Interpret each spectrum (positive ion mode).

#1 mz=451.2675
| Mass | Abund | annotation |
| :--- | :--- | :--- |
| 70.0656 | 355 | C4H8N+ |
| 72.0812 | 139 | C4H10N+ |
| 86.0967 | 64 | C5H12N+ |
| 136.0759 | 802 | C8H10NO+ |
| 175.1191 | 192 | C6H15N4O2+ |
| 271.1765 | 192 | C12H23N4O3+ |
| 303.1455 | 317 | C15H19N4O3+ |
| 320.1730 | 189 | C15H22N5O3+ |
| 338.1826 | 854 | C15H24N5O4+ |
| 451.2671 | 1000 | C21H35N6O5+ (precursor) |
[M+H]+ of C21H34N6O5; a weak lead is tyrosylisoleucylarginine, CCC(C)C(NC(=O)C(N)Cc1ccc(O)cc1)C(=O)NC(CCCN=C(N)N)C(=O)O or something close to it. Likely class: Polypeptides. (p = 0.51). Eluted at 135 s.

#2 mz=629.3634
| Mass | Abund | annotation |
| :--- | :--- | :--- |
| 84.0445 | 263 | C4H6NO+ |
| 86.0966 | 1000 | C5H12N+ |
| 101.0711 | 294 | C4H9N2O+ |
| 129.0659 | 209 | C5H9N2O2+ |
| 131.1180 | 334 | C6H15N2O+ |
| 239.1140 | 160 |  |
| 240.0982 | 420 | C10H14N3O4+ |
| 242.1502 | 445 | C11H20N3O3+ |
| 257.1250 | 185 |  |
| 370.2088 | 365 |  |
Ion C27H49N8O9+, likely [M+H]+ of C27H48N8O9; structure open. Likely class: Polypeptides. (p = 0.88). Eluted at 136 s.

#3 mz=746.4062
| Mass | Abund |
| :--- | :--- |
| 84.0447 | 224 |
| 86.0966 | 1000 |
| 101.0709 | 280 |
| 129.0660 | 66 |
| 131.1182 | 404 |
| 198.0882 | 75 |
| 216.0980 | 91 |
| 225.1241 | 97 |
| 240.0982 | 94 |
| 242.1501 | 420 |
By mass alone: 131.1182 C6H15N2O+, 129.0660 C5H9N2O2+, 101.0709 C4H9N2O+, 86.0966 C5H12N+, 84.0447 C4H6NO+. Eluted at 136 s.

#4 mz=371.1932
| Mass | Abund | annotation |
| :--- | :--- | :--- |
| 70.0655 | 123 | C4H8N+ |
| 84.0446 | 1000 | C4H6NO+ |
| 86.0966 | 769 | C5H12N+ |
| 129.0661 | 857 | C5H9N2O2+ |
| 132.1021 | 324 | C6H14NO2+ |
| 195.0770 | 144 | C9H11N2O3+ |
| 197.1282 | 161 | C10H17N2O2+ |
| 212.1030 | 226 | C9H14N3O3+ |
| 240.0983 | 406 | C10H14N3O4+ |
| 243.1341 | 145 | C11H19N2O4+ |
Ion C16H27N4O6+, likely [M+H]+ of C16H26N4O6; structure open. (p = 0.81). Eluted at 137 s.
Ranked candidates for C16H26N4O6 [M+H]+: CC(C)CC(NC(=O)C(CCC(N)=O)NC(=O)C1CCC(=O)N1)C(=O)O (in silico) 0.09 | CCC(C)C(NC(=O)C(CCC(N)=O)NC(=O)C1CCC(=O)N1)C(=O)O (in silico) 0.03 | other 0.88

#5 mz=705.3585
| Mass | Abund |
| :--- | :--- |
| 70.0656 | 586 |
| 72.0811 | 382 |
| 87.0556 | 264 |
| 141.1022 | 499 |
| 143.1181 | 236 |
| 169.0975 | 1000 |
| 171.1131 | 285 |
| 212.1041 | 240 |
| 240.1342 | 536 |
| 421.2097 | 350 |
By mass alone: 169.0975 C8H13N2O2+, 143.1181 C7H15N2O+, 87.0556 C3H7N2O+, 72.0811 C4H10N+, 70.0656 C4H8N+. Eluted at 138 s.

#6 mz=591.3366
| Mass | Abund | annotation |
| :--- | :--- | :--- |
| 72.0811 | 1000 | C4H10N+ |
| 86.0964 | 650 | C5H12N+ |
| 173.1288 | 283 | C8H17N2O2+ |
| 187.1081 | 130 | C8H15N2O3+ |
| 238.1188 | 281 | C11H16N3O3+ |
| 256.1288 | 480 | C11H18N3O4+ |
| 270.1448 | 135 | C12H20N3O4+ |
| 369.2162 | 111 | C22H29N2O3+ |
| 387.2253 | 319 | C17H31N4O6+ |
| 486.2907 | 126 |  |
Best ion formula, uncertain: C25H47N6O10+. This ion alone may not settle the call. (p = 0.57). Eluted at 138 s.

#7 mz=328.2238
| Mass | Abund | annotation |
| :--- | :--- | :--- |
| 70.0655 | 1000 | C4H8N+ |
| 72.0811 | 65 | C4H10N+ |
| 86.0965 | 192 | C5H12N+ |
| 136.0761 | 56 | C8H10NO+ |
| 169.1336 | 228 | C9H17N2O+ |
| 183.1496 | 412 | C10H19N2O+ |
| 197.1290 | 90 | C10H17N2O2+ |
| 211.1445 | 196 | C11H19N2O2+ |
| 231.1706 | 74 | C11H23N2O3+ (C5H7NO lost) |
| 328.2238 | 60 | C16H30N3O4+ (precursor) |
[M+H]+ of C16H29N3O4; a weak lead is CCC(C)C(NC(=O)C1CCCN1C(=O)C(N)C(C)C)C(=O)O or something close to it. (p = 0.52). Eluted at 139 s.
Ranked candidates for C16H29N3O4 [M+H]+: Ile-Pro-Val, CCC(C)C(N)C(=O)N1CCCC1C(=O)NC(C(=O)O)C(C)C 0.28 | Leu-Pro-Val, CC(C)CC(N)C(=O)N1CCCC1C(=O)NC(C(=O)O)C(C)C 0.10 | CCC(C)C(NC(=O)C1CCCN1C(=O)C(N)C(C)C)C(=O)O 0.03 | other 0.59

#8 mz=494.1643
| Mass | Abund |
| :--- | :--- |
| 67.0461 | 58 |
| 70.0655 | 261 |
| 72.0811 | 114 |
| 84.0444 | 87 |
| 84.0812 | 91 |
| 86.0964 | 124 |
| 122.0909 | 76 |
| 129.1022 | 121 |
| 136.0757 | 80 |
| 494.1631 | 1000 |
By mass alone: 86.0964 C5H12N+, 84.0812 C5H10N+, 84.0444 C4H6NO+, 72.0811 C4H10N+, 70.0655 C4H8N+. Eluted at 140 s.

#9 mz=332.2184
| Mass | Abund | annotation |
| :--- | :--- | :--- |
| 70.0656 | 60 | C4H8N+ |
| 72.0811 | 1000 | C4H10N+ |
| 74.0603 | 401 | C3H8NO+ |
| 86.0969 | 246 | C5H12N+ |
| 128.1072 | 417 | C7H14NO+ |
| 132.1023 | 184 | C6H14NO2+ |
| 173.1288 | 622 | C8H17N2O2+ |
| 201.1235 | 570 | C9H17N2O3+ |
| 215.1400 | 66 | C10H19N2O3+ |
| 233.1499 | 445 | C10H21N2O4+ (C5H9NO lost) |
Ion C15H30N3O5+, likely [M+H]+ of C15H29N3O5; structure open. Likely class: Polypeptides. (p = 1.00). Eluted at 142 s.
Ranked candidates for C15H29N3O5 [M+H]+: Val-Thr-Leu, CC(C)CC(NC(=O)C(NC(=O)C(N)C(C)C)C(C)O)C(=O)O 0.16 | Val-Thr-Ile, CCC(C)C(NC(=O)C(NC(=O)C(N)C(C)C)C(C)O)C(=O)O 0.06 | other 0.78

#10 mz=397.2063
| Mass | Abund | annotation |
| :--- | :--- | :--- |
| 70.0654 | 263 | C4H8N+ |
| 72.0811 | 293 | C4H10N+ |
| 84.0446 | 86 | C4H6NO+ |
| 84.0808 | 163 | C5H10N+ |
| 86.0966 | 276 | C5H12N+ |
| 110.0713 | 85 | C5H8N3+ |
| 129.1029 | 153 | C6H13N2O+ |
| 136.0756 | 57 | C8H10NO+ |
| 353.1801 | 209 | C14H26N4NaO5+ (C2H4O lost) |
| 397.2060 | 1000 | C16H30N4NaO6+ (precursor) |
Best ion formula, uncertain: C16H30N4NaO6+. (p = 0.62). Eluted at 143 s.

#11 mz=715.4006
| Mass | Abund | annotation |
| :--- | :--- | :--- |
| 70.0654 | 1000 | C4H8N+ |
| 72.0810 | 507 | C4H10N+ |
| 86.0968 | 247 | C5H12N+ |
| 129.1024 | 168 | C6H13N2O+ |
| 141.1023 | 347 | C7H13N2O+ |
| 157.0973 | 341 | C7H13N2O2+ |
| 169.0975 | 420 | C8H13N2O2+ |
| 185.0928 | 284 | C8H13N2O3+ |
| 256.1301 | 161 |  |
| 288.1547 | 510 |  |
Best ion formula, uncertain: C31H55N8O11+. (p = 0.69). Eluted at 143 s.
Ranked candidates for C31H54N8O11 [M+H]+: CC(C)CC(N)C(=O)NC(C)C(=O)NCC(=O)NC(C(=O)NC(CO)C(=O)N1CCCC1C(=O)NC(C)C(=O)NC(C(=O)O)C(C)O)C(C)C (in silico) 0.12 | other 0.88

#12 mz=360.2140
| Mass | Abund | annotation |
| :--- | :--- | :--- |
| 70.0654 | 142 | C4H8N+ |
| 72.0811 | 1000 | C4H10N+ |
| 86.0966 | 265 | C5H12N+ |
| 102.0551 | 206 | C4H8NO2+ |
| 132.1024 | 114 | C6H14NO2+ |
| 183.1129 | 78 | C9H15N2O2+ |
| 197.1289 | 141 | C10H17N2O2+ |
| 201.1235 | 626 | C9H17N2O3+ |
| 229.1188 | 481 | C10H17N2O4+ |
| 243.1339 | 271 | C11H19N2O4+ |
Ion C16H30N3O6+, likely [M+H]+ of C16H29N3O6; structure open. (p = 0.97). Eluted at 144 s.
Ranked candidates for C16H29N3O6 [M+H]+: Val-Glu-Ile, CCC(C)C(NC(=O)C(CCC(=O)O)NC(=O)C(N)C(C)C)C(=O)O 0.07 | Glu-Val-Ile, CCC(C)C(NC(=O)C(NC(=O)C(N)CCC(=O)O)C(C)C)C(=O)O 0.03 | other 0.90

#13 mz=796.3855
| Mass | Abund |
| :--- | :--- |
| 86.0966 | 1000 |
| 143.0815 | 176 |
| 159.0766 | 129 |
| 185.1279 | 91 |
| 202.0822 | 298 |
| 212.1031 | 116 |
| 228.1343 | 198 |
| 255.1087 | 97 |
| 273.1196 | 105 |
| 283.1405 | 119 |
By mass alone: 159.0766 C6H11N2O3+, 143.0815 C6H11N2O2+, 86.0966 C5H12N+. Eluted at 145 s.

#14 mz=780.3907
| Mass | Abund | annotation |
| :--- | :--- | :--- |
| 86.0967 | 1000 | C5H12N+ |
| 87.0555 | 132 | C3H7N2O+ |
| 115.0865 | 179 | C5H11N2O+ |
| 143.0819 | 254 | C6H11N2O2+ |
| 169.0970 | 183 | C8H13N2O2+ |
| 202.0826 | 360 | C7H12N3O4+ |
| 212.1029 | 156 | C9H14N3O3+ |
| 228.1346 | 216 | C10H18N3O3+ |
| 273.1196 | 169 |  |
| 283.1403 | 164 |  |
Best ion formula, uncertain: C34H54N9O12+. (p = 0.58). Eluted at 149 s.

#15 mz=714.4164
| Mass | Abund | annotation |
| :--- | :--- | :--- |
| 86.0966 | 1000 | C5H12N+ |
| 130.0502 | 126 | C5H8NO3+ |
| 143.1184 | 178 | C7H15N2O+ |
| 147.0767 | 406 | C5H11N2O3+ |
| 185.1651 | 362 | C10H21N2O+ |
| 213.1599 | 210 | C11H21N2O2+ |
| 228.1343 | 130 | C10H18N3O3+ |
| 242.1504 | 124 | C11H20N3O3+ |
| 261.1189 | 137 | C9H17N4O5+ |
| 341.2195 | 200 |  |
Best ion formula, uncertain: C31H56N9O10+. (p = 0.69). Eluted at 150 s.

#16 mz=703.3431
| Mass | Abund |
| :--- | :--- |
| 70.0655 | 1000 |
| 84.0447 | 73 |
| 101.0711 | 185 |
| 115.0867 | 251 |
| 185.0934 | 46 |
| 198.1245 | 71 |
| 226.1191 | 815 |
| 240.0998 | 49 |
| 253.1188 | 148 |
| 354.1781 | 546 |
By mass alone: 115.0867 C5H11N2O+, 101.0711 C4H9N2O+, 84.0447 C4H6NO+, 70.0655 C4H8N+. Eluted at 150 s.

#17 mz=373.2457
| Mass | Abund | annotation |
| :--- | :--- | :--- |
| 72.0811 | 228 | C4H10N+ |
| 84.0444 | 182 | C4H6NO+ |
| 86.0966 | 1000 | C5H12N+ |
| 129.0659 | 320 | C5H9N2O2+ |
| 132.1021 | 719 | C6H14NO2+ |
| 196.1448 | 855 | C10H18N3O+ |
| 197.1286 | 544 | C10H17N2O2+ |
| 214.1548 | 359 | C10H20N3O2+ |
| 224.1393 | 229 | C11H18N3O2+ |
| 355.2334 | 201 | C17H31N4O4+ (H2O lost) |
[M+H]+ of C17H32N4O5; a weak lead is Gln-Leu-Ile, CCC(C)C(NC(=O)C(CC(C)C)NC(=O)C(N)CCC(N)=O)C(=O)O or something close to it. (p = 0.52). Eluted at 151 s.
Ranked candidates for C17H32N4O5 [M+H]+: Gln-Ile-Leu, CCC(C)C(NC(=O)C(N)CCC(N)=O)C(=O)NC(CC(C)C)C(=O)O 0.08 | Gln-Leu-Ile, CCC(C)C(NC(=O)C(CC(C)C)NC(=O)C(N)CCC(N)=O)C(=O)O 0.05 | Gln-Leu-Leu, CC(C)CC(NC(=O)C(CC(C)C)NC(=O)C(N)CCC(N)=O)C(=O)O 0.05 | other 0.82

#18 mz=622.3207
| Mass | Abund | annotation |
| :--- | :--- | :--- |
| 72.0810 | 105 | C4H10N+ |
| 86.0966 | 361 | C5H12N+ |
| 141.0658 | 107 | C6H9N2O2+ |
| 143.0816 | 120 | C6H11N2O2+ |
| 169.0611 | 221 | C7H9N2O3+ |
| 182.0816 | 139 | C9H12NO3+ |
| 185.1289 | 133 | C9H17N2O2+ |
| 186.0875 | 1000 | C7H12N3O3+ |
| 299.1711 | 403 |  |
| 370.2097 | 155 |  |
Best ion formula, uncertain: C26H45N7NaO9+. This ion alone may not settle the call. (p = 0.58). Eluted at 153 s.

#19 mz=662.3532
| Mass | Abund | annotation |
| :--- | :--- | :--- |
| 70.0656 | 867 | C4H8N+ |
| 72.0811 | 460 | C4H10N+ |
| 86.0965 | 111 | C5H12N+ |
| 169.1339 | 1000 | C9H17N2O+ |
| 197.1288 | 441 | C10H17N2O2+ |
| 214.1189 | 762 | C9H16N3O3+ |
| 268.1657 | 373 | C13H22N3O3+ |
| 311.1731 | 104 |  |
| 410.2393 | 101 |  |
| 449.2399 | 172 | C22H33N4O6+ |
Best ion formula, uncertain: C31H48N7O9+. (p = 0.77). Eluted at 154 s.

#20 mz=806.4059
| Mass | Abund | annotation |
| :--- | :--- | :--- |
| 70.0655 | 921 | C4H8N+ |
| 86.0966 | 1000 | C5H12N+ |
| 141.1026 | 586 | C7H13N2O+ |
| 157.0972 | 192 | C7H13N2O2+ |
| 169.0974 | 792 | C8H13N2O2+ |
| 185.0921 | 321 | C8H13N2O3+ |
| 202.0822 | 446 | C7H12N3O4+ |
| 228.1343 | 204 | C10H18N3O3+ |
| 350.1719 | 847 |  |
| 437.2028 | 206 |  |
Best ion formula, uncertain: C36H56N9O12+. (p = 0.59). Eluted at 155 s.

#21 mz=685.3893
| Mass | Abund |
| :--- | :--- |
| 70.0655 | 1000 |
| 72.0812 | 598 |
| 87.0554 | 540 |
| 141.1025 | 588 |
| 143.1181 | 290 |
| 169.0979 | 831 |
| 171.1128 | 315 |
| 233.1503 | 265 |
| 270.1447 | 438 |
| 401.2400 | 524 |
By mass alone: 143.1181 C7H15N2O+, 141.1025 C7H13N2O+, 87.0554 C3H7N2O+, 72.0812 C4H10N+, 70.0655 C4H8N+. Eluted at 155 s.

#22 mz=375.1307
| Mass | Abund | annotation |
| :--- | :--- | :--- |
| 72.0812 | 231 | C4H10N+ |
| 73.0287 | 252 | C3H5O2+ |
| 84.0810 | 180 | C5H10N+ |
| 85.0286 | 199 | C4H5O2+ |
| 86.0966 | 336 | C5H12N+ |
| 97.0286 | 327 | C5H5O2+ |
| 243.0881 | 1000 | C12H11N4O2+ |
| 285.0980 | 198 | C14H13N4O3+ (C3H6O3 lost) |
| 357.1208 | 249 | C17H17N4O5+ (H2O lost) |
| 375.1304 | 600 | C17H19N4O6+ (precursor) |
Best ion formula, uncertain: C17H19N4O6+. Likely class: Pteridines and derivatives. (p = 0.59). Eluted at 156 s.
Ranked candidates for C17H18N4O6 [M+H]+: Vitamin B2 aldehyde, Cc1cc2nc3c(=O)[nH]c(=O)nc-3n(CC(O)C(O)C(O)C=O)c2cc1C 0.27 | Cc1cc2nc3c(=O)[nH]c(=O)nc-3n(CC3OC(O)C(O)C3O)c2cc1C 0.09 | other 0.64

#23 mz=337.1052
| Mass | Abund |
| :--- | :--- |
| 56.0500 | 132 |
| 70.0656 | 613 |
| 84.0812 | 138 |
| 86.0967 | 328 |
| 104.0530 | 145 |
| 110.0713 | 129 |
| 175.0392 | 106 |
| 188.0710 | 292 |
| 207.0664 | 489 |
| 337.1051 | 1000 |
By mass alone: 110.0713 C5H8N3+, 86.0967 C5H12N+, 84.0812 C5H10N+, 70.0656 C4H8N+, 56.0500 C3H6N+. Eluted at 158 s.

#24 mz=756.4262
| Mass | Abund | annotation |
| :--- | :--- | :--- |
| 70.0655 | 433 | C4H8N+ |
| 84.0447 | 252 | C4H6NO+ |
| 86.0966 | 1000 | C5H12N+ |
| 101.0710 | 378 | C4H9N2O+ |
| 131.1182 | 375 | C6H15N2O+ |
| 185.0925 | 186 | C8H13N2O3+ |
| 225.1244 | 220 | C11H17N2O3+ |
| 238.1183 | 217 | C11H16N3O3+ |
| 242.1503 | 603 | C11H20N3O3+ |
| 387.2238 | 613 |  |
Ion C33H58N9O11+, likely [M+H]+ of C33H57N9O11; structure open. Likely class: Polypeptides. (p = 0.89). Eluted at 159 s.

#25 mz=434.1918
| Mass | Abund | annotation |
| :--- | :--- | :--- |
| 70.0655 | 70 | C4H8N+ |
| 72.0812 | 120 | C4H10N+ |
| 84.0448 | 105 | C4H6NO+ |
| 86.0966 | 372 | C5H12N+ |
| 104.1071 | 1000 | C5H14NO+ |
| 136.0760 | 83 | C8H10NO+ |
| 146.9818 | 185 | C2H5NaO4P+ |
| 251.1256 | 138 | C12H20NaO4+ |
| 375.1184 | 588 | C14H25NaO8P+ (C3H9N lost) |
| 434.1912 | 77 | C17H34NNaO8P+ (precursor) |
A weak lead: LPC 9:1;O, C17H34NO8P, [M+Na]+. (p = 0.51). Eluted at 160 s.

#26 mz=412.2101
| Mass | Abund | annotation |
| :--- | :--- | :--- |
| 70.0655 | 57 | C4H8N+ |
| 72.0812 | 106 | C4H10N+ |
| 84.0810 | 67 | C5H10N+ |
| 86.0966 | 338 | C5H12N+ |
| 104.1071 | 1000 | C5H14NO+ |
| 125.0003 | 86 | C2H6O4P+ |
| 129.1023 | 72 |  |
| 184.0735 | 938 | C5H15NO4P+ |
| 394.1986 | 70 | C17H33NO7P+ (H2O lost) |
| 412.2105 | 153 | C17H35NO8P+ (precursor) |
A weak lead: LPC 9:1;O, C17H34NO8P, [M+H]+. (p = 0.74). Eluted at 160 s.

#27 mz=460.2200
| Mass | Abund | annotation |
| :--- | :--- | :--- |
| 70.0656 | 198 | C4H8N+ |
| 72.0811 | 87 | C4H10N+ |
| 84.0444 | 55 | C4H6NO+ |
| 84.0809 | 86 | C5H10N+ |
| 86.0966 | 149 | C5H12N+ |
| 127.0868 | 75 | C6H11N2O+ |
| 129.1025 | 94 | C6H13N2O+ |
| 169.0263 | 92 | C9H6NaO2+ |
| 314.1860 | 117 |  |
| 460.2211 | 1000 | C25H31N3NaO4+ (precursor) |
Ion C25H31N3NaO4+, likely [M+Na]+ of C25H31N3O4; structure open. (p = 0.75). Eluted at 163 s.
Ranked candidates for C25H31N3O4 [M+Na]+: Dicoumaroyl Spermidine, O=C(C=Cc1ccc(O)cc1)NCCCCNCCCNC(=O)C=Cc1ccc(O)cc1 0.14 | O=C1CC(c2ccc(O)cc2)NCCCN(C(=O)C=Cc2ccc(O)cc2)CCCCN1 0.13 | Lunarine, O=C1CCC23C=CC(=O)NCCCCNCCCNC(=O)C=Cc4ccc(c2c4)OC3C1 0.08 | other 0.65

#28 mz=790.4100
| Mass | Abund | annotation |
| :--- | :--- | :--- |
| 70.0655 | 957 | C4H8N+ |
| 86.0967 | 799 | C5H12N+ |
| 120.0811 | 300 | C8H10N+ |
| 141.1023 | 591 | C7H13N2O+ |
| 143.0818 | 313 | C6H11N2O2+ |
| 169.0973 | 1000 | C8H13N2O2+ |
| 212.1029 | 262 | C9H14N3O3+ |
| 228.1348 | 226 | C10H18N3O3+ |
| 240.1348 | 430 | C11H18N3O3+ |
| 421.2110 | 503 |  |
Best ion formula, uncertain: C36H56N9O11+. (p = 0.69). Eluted at 163 s.

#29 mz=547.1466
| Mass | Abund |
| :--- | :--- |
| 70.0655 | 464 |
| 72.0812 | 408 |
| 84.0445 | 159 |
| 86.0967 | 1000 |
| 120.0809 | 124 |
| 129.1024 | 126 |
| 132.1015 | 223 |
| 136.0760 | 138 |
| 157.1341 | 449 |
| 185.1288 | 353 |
By mass alone: 157.1341 C8H17N2O+, 136.0760 C8H10NO+, 129.1024 C6H13N2O+, 120.0809 C8H10N+, 86.0967 C5H12N+, 84.0445 C4H6NO+, 72.0812 C4H10N+, 70.0655 C4H8N+. Eluted at 165 s.

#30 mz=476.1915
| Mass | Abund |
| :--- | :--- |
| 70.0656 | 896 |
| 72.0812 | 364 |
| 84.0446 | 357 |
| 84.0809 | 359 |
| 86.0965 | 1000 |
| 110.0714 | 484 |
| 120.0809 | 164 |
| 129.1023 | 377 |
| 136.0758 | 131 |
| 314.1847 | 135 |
By mass alone: 120.0809 C8H10N+, 110.0714 C5H8N3+, 86.0965 C5H12N+, 84.0809 C5H10N+, 84.0446 C4H6NO+, 72.0812 C4H10N+, 70.0656 C4H8N+. Eluted at 167 s.

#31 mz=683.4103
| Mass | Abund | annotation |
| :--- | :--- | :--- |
| 70.0655 | 1000 | C4H8N+ |
| 72.0811 | 722 | C4H10N+ |
| 86.0967 | 534 | C5H12N+ |
| 87.0557 | 556 | C3H7N2O+ |
| 143.1180 | 230 | C7H15N2O+ |
| 171.1129 | 339 | C8H15N2O2+ |
| 183.1497 | 910 | C10H19N2O+ |
| 211.1441 | 967 | C11H19N2O2+ |
| 285.1559 | 315 |  |
| 310.2126 | 265 | C16H28N3O3+ |
Best ion formula, uncertain: C31H55N8O9+. (p = 0.69). Eluted at 170 s.

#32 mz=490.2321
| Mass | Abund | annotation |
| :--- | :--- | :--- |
| 70.0655 | 269 | C4H8N+ |
| 72.0811 | 132 | C4H10N+ |
| 84.0810 | 61 | C5H10N+ |
| 86.0966 | 315 | C5H12N+ |
| 120.0810 | 113 | C8H10N+ |
| 129.1018 | 47 | C6H13N2O+ |
| 136.0761 | 55 | C8H10NO+ |
| 199.0373 | 241 | C10H8NaO3+ |
| 314.1835 | 140 | C16H25N3NaO2+ |
| 490.2313 | 1000 | C26H33N3NaO5+ (precursor) |
[M+Na]+ of C26H33N3O5; a weak lead is COc1cc(C=CC(=O)N(CCCCN)CCCNC(=O)C=Cc2ccc(O)cc2)ccc1O or something close to it. This ion alone may not settle the call. (p = 0.51). Eluted at 170 s.

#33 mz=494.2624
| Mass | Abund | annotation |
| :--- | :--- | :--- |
| 70.0655 | 962 | C4H8N+ |
| 72.0812 | 829 | C4H10N+ |
| 84.0446 | 274 | C4H6NO+ |
| 84.0811 | 470 | C5H10N+ |
| 86.0966 | 1000 | C5H12N+ |
| 110.0714 | 139 | C5H8N3+ |
| 120.0809 | 429 | C8H10N+ |
| 129.1024 | 294 | C6H13N2O+ |
| 136.0760 | 161 | C8H10NO+ |
| 494.2639 | 857 | C26H37N3NaO5+ (precursor) |
Ion C26H37N3NaO5+, likely [M+Na]+ of C26H37N3O5; structure open. This ion alone may not settle the call. (p = 0.76). Eluted at 171 s.

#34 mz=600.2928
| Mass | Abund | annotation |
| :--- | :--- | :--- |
| 70.0656 | 455 | C4H8N+ |
| 72.0811 | 284 | C4H10N+ |
| 84.0446 | 212 | C4H6NO+ |
| 84.0809 | 244 | C5H10N+ |
| 86.0967 | 263 | C5H12N+ |
| 147.0441 | 731 | C9H7O2+ |
| 150.0916 | 371 | C9H12NO+ |
| 180.1029 | 370 | C10H14NO2+ |
| 204.1024 | 1000 | C12H14NO2+ |
| 516.2492 | 213 | C30H34N3O5+ (CH8O4 lost) |
Ion C31H42N3O9+, likely [M+H]+ of C31H41N3O9; structure open. (p = 0.84). Eluted at 171 s.

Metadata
Organism or sample type: Mus musculus
Acquired on: Q Exactive
Study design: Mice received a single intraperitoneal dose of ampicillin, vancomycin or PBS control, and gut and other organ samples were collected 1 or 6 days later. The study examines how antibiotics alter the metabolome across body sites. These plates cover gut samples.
Sample metadata: extract: methanol-water (1:1); method: reverse phase C18, positive ESI, Q Exactive; material: stomach
Title: ABX 3D Mouse Plates 1-16
MassIVE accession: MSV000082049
